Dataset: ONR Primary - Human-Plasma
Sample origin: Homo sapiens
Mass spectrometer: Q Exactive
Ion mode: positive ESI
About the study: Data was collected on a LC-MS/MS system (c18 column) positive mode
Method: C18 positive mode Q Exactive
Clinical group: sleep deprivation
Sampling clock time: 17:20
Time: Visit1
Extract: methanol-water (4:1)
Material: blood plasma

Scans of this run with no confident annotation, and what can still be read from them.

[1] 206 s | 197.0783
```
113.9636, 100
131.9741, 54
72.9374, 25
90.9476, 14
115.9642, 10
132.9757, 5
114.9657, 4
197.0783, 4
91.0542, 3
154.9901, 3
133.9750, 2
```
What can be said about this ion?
Likely inorganic or metal-containing ion.

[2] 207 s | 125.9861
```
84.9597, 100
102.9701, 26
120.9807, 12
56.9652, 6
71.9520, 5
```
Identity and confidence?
Likely calcium adduct ion: CaC3H4NO2+.

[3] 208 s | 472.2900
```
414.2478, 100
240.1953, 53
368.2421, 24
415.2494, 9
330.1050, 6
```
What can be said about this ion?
Tentative composition C24H42NO8+.
Assigned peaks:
- m/z 414.2478 C21H36NO7+ loss of C3H6O
- m/z 368.2421 C20H34NO5+
- m/z 240.1953 C14H26NO2+

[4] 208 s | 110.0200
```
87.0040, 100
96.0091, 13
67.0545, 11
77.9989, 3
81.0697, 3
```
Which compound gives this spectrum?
Likely magnesium adduct ion: MgC2H4N3O+. This scan alone may not settle the call.

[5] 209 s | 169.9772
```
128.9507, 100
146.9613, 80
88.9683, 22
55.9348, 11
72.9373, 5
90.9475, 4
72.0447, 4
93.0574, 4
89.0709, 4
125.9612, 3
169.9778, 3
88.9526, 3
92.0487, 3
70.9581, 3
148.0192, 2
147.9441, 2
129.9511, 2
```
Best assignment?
Likely inorganic or metal-containing ion.

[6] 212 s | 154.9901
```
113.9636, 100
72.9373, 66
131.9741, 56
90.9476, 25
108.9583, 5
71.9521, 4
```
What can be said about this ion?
Likely inorganic or metal-containing ion.

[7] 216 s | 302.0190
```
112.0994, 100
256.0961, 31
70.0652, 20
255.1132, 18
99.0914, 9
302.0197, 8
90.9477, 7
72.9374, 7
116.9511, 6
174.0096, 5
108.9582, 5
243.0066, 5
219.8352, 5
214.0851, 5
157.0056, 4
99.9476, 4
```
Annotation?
Low-mass fragments fit 99.0914 C5H11N2+, 70.0652 C4H8N+. Often a marker: 70.0652 (proline immonium); isomers are possible.

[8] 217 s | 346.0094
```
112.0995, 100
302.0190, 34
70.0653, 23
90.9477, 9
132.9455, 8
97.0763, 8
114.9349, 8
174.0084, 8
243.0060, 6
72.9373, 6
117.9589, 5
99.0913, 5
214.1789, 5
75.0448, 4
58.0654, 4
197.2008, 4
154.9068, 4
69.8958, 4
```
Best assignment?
Precursor loses CO2 to 302.0190. Low-mass fragments fit 97.0763 C5H9N2+, 70.0653 C4H8N+. Often a marker: 70.0653 (proline immonium); isomers are possible.

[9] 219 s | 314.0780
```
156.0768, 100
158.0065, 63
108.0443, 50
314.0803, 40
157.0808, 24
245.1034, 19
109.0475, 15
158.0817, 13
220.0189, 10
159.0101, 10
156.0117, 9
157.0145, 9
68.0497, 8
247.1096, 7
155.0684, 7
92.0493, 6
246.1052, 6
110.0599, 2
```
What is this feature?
Low-mass fragments fit 156.0768 C6H10N3O2+, 108.0443 C6H6NO+, 92.0493 C6H6N+, 68.0497 C4H6N+.

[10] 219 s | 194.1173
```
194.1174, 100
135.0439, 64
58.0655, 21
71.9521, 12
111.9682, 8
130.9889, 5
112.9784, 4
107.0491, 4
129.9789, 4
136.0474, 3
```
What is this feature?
Likely formula C11H16NO2 ([M]+, ion C11H16NO2+).
Assigned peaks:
- m/z 194.1174 C11H16NO2+ precursor
- m/z 135.0439 C8H7O2+ loss of C3H9N
- m/z 107.0491 C7H7O+ loss of C4H9NO
- m/z 58.0655 C3H8N+
Chance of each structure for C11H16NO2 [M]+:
- (4-carboxyphenyl)methyl-trimethylazanium, C[N+](C)(C)Cc1ccc(C(=O)O)cc1 (0.48)
- (3-carboxyphenyl)methyl-trimethylazanium, C[N+](C)(C)Cc1cccc(C(=O)O)c1 (0.03)
- other (0.49)

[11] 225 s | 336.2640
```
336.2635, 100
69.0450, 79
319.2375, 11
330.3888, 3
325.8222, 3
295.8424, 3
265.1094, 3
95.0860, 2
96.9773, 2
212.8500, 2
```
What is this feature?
Likely formula C19H33N3O2 ([M+H]+, ion C19H34N3O2+).
Assigned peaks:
- m/z 336.2635 C19H34N3O2+ precursor
- m/z 319.2375 C19H31N2O2+ loss of NH3
- m/z 69.0450 C3H5N2+
Chance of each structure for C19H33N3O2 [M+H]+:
- NC(=O)CCCCCCCCCCCCCCC(=O)n1ccnc1 (in silico) (0.12)
- 11-amino-4-(1H-pyrrol-2-ylamino)pentadec-2-enoic acid, CCCCC(N)CCCCCCC(C=CC(=O)O)Nc1ccc[nH]1 (0.04)
- other (0.84)

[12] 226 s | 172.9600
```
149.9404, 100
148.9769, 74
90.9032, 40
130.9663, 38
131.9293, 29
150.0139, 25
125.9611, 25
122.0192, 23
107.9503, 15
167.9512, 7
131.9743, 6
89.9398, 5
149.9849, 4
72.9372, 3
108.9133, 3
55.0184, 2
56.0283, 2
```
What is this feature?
Likely inorganic or metal-containing ion.

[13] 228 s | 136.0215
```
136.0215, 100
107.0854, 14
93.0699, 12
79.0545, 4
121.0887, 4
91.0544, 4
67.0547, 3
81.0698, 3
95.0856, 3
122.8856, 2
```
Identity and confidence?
Unassigned.

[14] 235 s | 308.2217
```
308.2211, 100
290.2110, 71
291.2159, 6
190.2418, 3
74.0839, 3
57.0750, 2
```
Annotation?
Likely formula C18H29NO3 ([M+H]+, ion C18H30NO3+).
Assigned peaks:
- m/z 308.2211 C18H30NO3+ precursor
- m/z 290.2110 C18H28NO2+ loss of H2O
Chance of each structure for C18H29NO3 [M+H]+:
- O=C(O)CC1(CN2CC3(CCCCC3)CC2=O)CCCCC1 (0.22)
- other (0.78)

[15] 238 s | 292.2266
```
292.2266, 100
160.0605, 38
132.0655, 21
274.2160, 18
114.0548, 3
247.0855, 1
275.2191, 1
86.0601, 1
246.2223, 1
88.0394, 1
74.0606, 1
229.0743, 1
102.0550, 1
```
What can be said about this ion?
Tentative composition C18H30NO2+.
